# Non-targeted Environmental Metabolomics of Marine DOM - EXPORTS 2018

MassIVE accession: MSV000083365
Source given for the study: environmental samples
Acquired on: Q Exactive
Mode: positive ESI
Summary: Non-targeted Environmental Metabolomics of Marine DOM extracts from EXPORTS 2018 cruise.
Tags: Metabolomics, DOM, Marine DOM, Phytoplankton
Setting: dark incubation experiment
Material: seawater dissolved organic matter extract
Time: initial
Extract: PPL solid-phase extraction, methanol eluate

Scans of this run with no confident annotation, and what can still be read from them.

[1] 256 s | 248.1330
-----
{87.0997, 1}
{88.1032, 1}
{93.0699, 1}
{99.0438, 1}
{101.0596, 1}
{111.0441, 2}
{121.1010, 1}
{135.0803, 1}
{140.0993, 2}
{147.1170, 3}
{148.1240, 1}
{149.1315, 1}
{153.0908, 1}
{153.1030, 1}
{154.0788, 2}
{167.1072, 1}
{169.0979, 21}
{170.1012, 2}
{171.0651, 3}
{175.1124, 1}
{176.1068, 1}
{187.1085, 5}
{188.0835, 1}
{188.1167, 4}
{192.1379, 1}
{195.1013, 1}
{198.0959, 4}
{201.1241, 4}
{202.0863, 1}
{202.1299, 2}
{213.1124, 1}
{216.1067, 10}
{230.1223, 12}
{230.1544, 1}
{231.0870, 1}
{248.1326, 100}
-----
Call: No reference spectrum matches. No formula scored well. Mass differences fit H2O to 230.1223, CH4O to 216.1067.

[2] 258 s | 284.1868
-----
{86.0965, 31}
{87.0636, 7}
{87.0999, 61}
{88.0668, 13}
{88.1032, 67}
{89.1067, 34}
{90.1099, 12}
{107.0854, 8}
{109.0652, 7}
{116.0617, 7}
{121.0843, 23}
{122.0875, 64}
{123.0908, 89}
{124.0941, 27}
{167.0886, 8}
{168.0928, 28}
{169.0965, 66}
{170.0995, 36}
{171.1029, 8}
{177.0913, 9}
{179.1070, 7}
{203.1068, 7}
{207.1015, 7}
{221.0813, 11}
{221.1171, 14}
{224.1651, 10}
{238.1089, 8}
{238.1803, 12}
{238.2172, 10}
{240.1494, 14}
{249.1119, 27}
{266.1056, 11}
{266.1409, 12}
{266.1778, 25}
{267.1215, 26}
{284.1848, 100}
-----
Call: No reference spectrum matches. No formula scored well. Mass differences fit CH2O2 to 238.1803, C2H4O2 to 224.1651. Fragments with one fitting formula: 109.0652 C7H9O+, 107.0854 C8H11+, 86.0965 C5H12N+.

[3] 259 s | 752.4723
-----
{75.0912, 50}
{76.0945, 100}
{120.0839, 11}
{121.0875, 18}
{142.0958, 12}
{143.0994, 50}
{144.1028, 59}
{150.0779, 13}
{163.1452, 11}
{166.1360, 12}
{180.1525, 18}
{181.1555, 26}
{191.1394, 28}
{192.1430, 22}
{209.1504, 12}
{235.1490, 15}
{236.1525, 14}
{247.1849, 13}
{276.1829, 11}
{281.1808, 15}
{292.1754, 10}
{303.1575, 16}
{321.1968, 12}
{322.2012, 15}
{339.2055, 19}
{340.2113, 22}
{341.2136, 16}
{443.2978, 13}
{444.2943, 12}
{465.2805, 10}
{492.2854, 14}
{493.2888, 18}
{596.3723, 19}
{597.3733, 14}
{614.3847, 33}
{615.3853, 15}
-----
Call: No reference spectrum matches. No formula scored well. Fragments with one fitting formula: 150.0779 C6H8N5+, 75.0912 C3H11N2+.

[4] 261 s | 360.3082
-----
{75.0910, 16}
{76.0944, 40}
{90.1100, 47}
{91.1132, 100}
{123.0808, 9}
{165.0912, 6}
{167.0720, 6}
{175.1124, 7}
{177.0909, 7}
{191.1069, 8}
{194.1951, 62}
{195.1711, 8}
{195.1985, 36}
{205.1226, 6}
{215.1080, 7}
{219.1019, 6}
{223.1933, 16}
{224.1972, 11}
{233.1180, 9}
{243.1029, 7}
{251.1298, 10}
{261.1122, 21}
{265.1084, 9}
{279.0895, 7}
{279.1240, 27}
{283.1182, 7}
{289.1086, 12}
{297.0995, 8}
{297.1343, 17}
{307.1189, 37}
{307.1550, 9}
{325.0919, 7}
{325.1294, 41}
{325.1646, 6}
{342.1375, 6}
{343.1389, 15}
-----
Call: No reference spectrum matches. No formula scored well. Fragments with one fitting formula: 123.0808 C8H11O+.

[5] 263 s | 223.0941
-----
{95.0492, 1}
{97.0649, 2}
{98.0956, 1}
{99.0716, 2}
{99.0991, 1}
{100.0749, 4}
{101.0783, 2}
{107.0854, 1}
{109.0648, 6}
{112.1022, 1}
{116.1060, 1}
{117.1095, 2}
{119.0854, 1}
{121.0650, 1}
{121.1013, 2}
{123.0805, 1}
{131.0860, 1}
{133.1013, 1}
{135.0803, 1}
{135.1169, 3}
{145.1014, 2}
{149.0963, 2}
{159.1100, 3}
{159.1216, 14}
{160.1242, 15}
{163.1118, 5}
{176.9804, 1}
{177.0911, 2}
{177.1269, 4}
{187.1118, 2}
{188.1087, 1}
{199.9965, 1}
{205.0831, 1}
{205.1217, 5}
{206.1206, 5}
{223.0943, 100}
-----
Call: The ion is C10H16NaO4+. This ion alone may not settle the call.

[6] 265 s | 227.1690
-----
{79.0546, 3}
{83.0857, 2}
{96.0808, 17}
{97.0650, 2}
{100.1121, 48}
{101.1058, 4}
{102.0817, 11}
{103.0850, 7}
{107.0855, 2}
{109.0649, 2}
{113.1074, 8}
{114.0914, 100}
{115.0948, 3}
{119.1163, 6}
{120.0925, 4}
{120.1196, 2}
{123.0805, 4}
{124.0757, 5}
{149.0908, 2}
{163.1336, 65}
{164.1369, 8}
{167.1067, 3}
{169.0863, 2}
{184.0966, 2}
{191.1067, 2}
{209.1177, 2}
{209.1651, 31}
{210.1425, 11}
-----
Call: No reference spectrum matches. No formula scored well. Mass differences fit NH3 to 210.1425.

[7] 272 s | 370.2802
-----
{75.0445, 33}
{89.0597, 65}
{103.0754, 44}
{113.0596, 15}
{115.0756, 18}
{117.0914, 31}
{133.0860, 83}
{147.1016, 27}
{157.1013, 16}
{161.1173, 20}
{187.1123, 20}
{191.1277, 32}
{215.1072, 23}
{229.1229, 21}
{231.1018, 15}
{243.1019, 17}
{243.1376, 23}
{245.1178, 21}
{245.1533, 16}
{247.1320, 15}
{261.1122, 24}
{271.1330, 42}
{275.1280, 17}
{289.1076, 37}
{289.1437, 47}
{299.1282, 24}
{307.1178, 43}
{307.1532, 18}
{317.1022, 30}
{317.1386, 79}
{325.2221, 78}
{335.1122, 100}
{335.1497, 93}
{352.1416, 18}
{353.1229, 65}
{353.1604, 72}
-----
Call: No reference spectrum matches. No formula scored well. Mass differences fit C2H7N to 325.2221. Fragments with one fitting formula: 161.1173 C8H17O3+, 157.1013 C12H13+, 147.1016 C7H15O3+, 133.0860 C6H13O3+, 117.0914 C6H13O2+, 115.0756 C6H11O2+, 113.0596 C6H9O2+, 103.0754 C5H11O2+, 89.0597 C4H9O2+, 75.0445 C3H7O2+.

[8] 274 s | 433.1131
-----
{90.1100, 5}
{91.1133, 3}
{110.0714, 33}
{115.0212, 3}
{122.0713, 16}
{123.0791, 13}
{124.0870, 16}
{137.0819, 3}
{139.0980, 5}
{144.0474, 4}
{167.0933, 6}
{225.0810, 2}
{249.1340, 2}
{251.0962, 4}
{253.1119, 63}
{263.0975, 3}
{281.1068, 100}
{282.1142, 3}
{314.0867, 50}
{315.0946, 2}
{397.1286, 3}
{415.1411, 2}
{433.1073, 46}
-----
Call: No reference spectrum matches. Ranked ion formulas (unconfirmed): C14H21N6O8S+ (89% of fragment height). Fragments with one fitting formula: 167.0933 C7H11N4O+, 124.0870 C6H10N3+, 122.0713 C6H8N3+, 110.0714 C5H8N3+.

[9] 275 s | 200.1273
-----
{88.9681, 2}
{92.0574, 2}
{93.0607, 2}
{94.0734, 3}
{95.0765, 5}
{105.0698, 3}
{106.9922, 3}
{107.0765, 2}
{108.0886, 6}
{109.0923, 18}
{110.0957, 11} (C7H12N+ (loss of C3H6O3))
{111.0438, 2}
{112.0472, 2}
{119.0856, 3}
{123.0803, 5} (C8H11O+ (loss of C2H7NO2))
{125.0026, 7}
{128.9507, 13}
{135.1078, 8}
{135.9454, 4}
{136.0466, 3}
{136.1113, 27} (C9H14N+ (loss of CH2O2 + H2O))
{137.1236, 12}
{138.1268, 40} (C9H16N+ (loss of CH2O3))
{140.1062, 2}
{146.9614, 9}
{147.0804, 9} (C10H11O+ (loss of 2 H2O + NH3))
{153.9559, 2}
{154.1221, 4} (C9H16NO+ (loss of CH2O2))
{158.9613, 4}
{161.0960, 3}
{164.1062, 29} (C10H14NO+ (loss of 2 H2O))
{165.0910, 31} (C10H13O2+ (loss of H2O + NH3))
{176.9827, 3}
{182.1167, 100} (C10H16NO2+ (loss of H2O))
{183.1016, 7} (C10H15O3+ (loss of NH3))
{200.1272, 77} (C10H18NO3+ (precursor))
-----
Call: Best ion formula, uncertain: C10H18NO3+. Estimated probability 0.82.

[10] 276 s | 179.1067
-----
{79.0547, 8} (C6H7+ (loss of C5H8O2))
{81.0702, 7} (C6H9+ (loss of C5H6O2))
{91.0544, 14} (C7H7+ (loss of C4H8O2))
{91.1135, 19}
{93.0701, 23} (C7H9+ (loss of C4H6O2))
{95.0494, 10} (C6H7O+ (loss of C5H8O))
{95.0858, 17} (C7H11+ (loss of C4H4O2))
{97.9913, 10}
{105.0697, 37} (C8H9+ (loss of C3H6O2))
{107.0855, 27} (C8H11+ (loss of C3H4O2))
{109.0649, 19} (C7H9O+ (loss of C4H6O))
{109.0764, 8}
{109.1015, 12} (C8H13+ (loss of C3H2O2))
{110.0966, 11}
{117.0697, 6} (C9H9+ (loss of C2H6O2))
{117.1284, 8}
{118.1042, 9}
{119.0857, 23} (C9H11+ (loss of C2H4O2))
{120.0532, 6}
{121.0650, 11} (C8H9O+ (loss of C3H6O))
{123.0440, 7} (C7H7O2+ (loss of C4H8))
{123.0804, 5} (C8H11O+ (loss of C3H4O))
{123.1171, 6} (C9H15+ (loss of C2O2))
{133.0650, 28} (C9H9O+ (loss of C2H6O))
{133.1012, 93} (C10H13+ (loss of CH2O2))
{135.1389, 10}
{137.0599, 16} (C8H9O2+ (loss of C3H6))
{137.0704, 6}
{137.0961, 47} (C9H13O+ (loss of C2H2O))
{138.0804, 6}
{138.0911, 32}
{151.0758, 13} (C9H11O2+ (loss of C2H4))
{151.1119, 33} (C10H15O+ (loss of CO))
{161.0598, 20}
{161.0963, 60} (C11H13O+ (loss of H2O))
{179.1063, 100} (C11H15O2+ (precursor))
-----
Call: Ion C11H15O2+, likely [M+H]+ of C11H14O2; structure open. Estimated probability 0.75.
Ranked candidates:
- Loliolide, CC1(C)CC(O)CC2(C)OC(=O)C=C12 as [M+H-H2O]+ (0.19)
- 4a,7-dimethyl-6,8a-dihydro-5H-chromen-2-one, CC1=CC2OC(=O)C=CC2(C)CC1 as [M+H]+ (0.04)
- something else (0.77)

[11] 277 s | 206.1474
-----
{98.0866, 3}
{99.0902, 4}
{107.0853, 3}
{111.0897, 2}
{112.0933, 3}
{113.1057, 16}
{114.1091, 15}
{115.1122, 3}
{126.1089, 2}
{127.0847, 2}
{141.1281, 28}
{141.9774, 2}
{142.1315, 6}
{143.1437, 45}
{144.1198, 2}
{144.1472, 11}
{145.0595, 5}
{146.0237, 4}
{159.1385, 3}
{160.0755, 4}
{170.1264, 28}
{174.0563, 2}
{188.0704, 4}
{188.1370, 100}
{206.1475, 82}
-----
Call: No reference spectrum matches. No formula scored well. Mass differences fit H2O to 188.1370, 2 H2O to 170.1264.

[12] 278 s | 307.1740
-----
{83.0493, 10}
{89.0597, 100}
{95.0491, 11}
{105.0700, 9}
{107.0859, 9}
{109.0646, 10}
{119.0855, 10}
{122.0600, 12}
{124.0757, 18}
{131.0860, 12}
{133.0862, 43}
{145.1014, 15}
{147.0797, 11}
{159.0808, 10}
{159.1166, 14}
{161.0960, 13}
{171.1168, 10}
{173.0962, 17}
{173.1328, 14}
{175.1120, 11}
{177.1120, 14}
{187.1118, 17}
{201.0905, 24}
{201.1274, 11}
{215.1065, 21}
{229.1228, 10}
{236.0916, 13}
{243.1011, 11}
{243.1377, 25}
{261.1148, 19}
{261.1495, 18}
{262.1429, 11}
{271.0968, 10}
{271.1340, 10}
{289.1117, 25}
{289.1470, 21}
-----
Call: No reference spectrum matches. No formula scored well. Fragments with one fitting formula: 173.1328 C13H17+, 171.1168 C13H15+, 159.1166 C12H15+, 145.1014 C11H13+, 133.0862 C6H13O3+, 131.0860 C10H11+, 124.0757 C7H10NO+, 122.0600 C7H8NO+, 119.0855 C9H11+, 109.0646 C7H9O+, 107.0859 C8H11+, 105.0700 C8H9+, 95.0491 C6H7O+, 89.0597 C4H9O2+, 83.0493 C5H7O+.

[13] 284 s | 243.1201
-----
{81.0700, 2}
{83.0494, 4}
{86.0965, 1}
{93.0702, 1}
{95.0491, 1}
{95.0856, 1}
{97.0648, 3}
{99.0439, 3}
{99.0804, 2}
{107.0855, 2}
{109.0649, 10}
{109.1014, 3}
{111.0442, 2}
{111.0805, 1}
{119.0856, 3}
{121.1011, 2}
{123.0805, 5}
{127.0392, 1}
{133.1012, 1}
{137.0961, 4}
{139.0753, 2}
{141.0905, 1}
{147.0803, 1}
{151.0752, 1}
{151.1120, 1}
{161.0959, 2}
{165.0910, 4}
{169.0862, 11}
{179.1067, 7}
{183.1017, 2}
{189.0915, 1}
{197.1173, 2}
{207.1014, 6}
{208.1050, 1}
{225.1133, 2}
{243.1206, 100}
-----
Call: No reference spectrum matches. No formula scored well. Fragments with one fitting formula: 169.0862 C9H13O3+, 133.1012 C10H13+, 119.0856 C9H11+, 107.0855 C8H11+, 99.0804 C6H11O+, 93.0702 C7H9+, 86.0965 C5H12N+, 81.0700 C6H9+.

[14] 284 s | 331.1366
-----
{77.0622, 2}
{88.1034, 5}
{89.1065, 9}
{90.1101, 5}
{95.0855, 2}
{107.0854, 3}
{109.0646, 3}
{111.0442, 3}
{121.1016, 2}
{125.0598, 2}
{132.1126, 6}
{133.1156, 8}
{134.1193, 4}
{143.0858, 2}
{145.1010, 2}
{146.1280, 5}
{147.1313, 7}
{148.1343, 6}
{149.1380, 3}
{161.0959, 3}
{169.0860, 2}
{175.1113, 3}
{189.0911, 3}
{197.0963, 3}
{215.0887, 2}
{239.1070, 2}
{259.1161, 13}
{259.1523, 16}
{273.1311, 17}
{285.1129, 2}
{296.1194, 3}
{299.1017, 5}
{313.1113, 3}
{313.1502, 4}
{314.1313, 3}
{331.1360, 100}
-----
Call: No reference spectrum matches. No formula scored well. Fragments with one fitting formula: 169.0860 C9H13O3+, 145.1010 C11H13+, 143.0858 C11H11+, 125.0598 C7H9O2+, 121.1016 C9H13+, 111.0442 C6H7O2+, 109.0646 C7H9O+, 107.0854 C8H11+, 95.0855 C7H11+.

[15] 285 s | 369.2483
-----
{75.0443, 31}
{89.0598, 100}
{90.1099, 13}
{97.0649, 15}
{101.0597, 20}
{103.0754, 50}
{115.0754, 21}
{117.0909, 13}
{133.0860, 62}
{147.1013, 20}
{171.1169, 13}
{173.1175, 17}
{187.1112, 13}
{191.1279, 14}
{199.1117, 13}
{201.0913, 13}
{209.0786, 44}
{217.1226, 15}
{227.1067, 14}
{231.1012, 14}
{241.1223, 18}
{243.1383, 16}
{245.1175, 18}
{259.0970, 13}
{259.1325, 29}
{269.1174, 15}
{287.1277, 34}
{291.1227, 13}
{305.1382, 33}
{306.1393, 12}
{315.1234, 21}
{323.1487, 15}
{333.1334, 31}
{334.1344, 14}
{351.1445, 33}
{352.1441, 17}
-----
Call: Ion C17H37O8+, likely [M+H]+ of C17H36O8; structure open.

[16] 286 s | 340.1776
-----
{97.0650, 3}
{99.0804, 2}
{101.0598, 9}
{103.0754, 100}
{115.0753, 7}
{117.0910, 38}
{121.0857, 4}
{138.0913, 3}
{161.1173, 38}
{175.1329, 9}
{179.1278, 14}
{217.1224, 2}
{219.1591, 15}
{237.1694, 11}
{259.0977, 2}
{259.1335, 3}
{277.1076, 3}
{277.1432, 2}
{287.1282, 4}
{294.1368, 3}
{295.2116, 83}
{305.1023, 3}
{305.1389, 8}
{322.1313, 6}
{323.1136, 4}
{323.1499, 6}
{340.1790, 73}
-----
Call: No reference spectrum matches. No formula scored well. Fragments with one fitting formula: 161.1173 C8H17O3+, 117.0910 C6H13O2+, 115.0753 C6H11O2+, 103.0754 C5H11O2+, 101.0598 C5H9O2+.
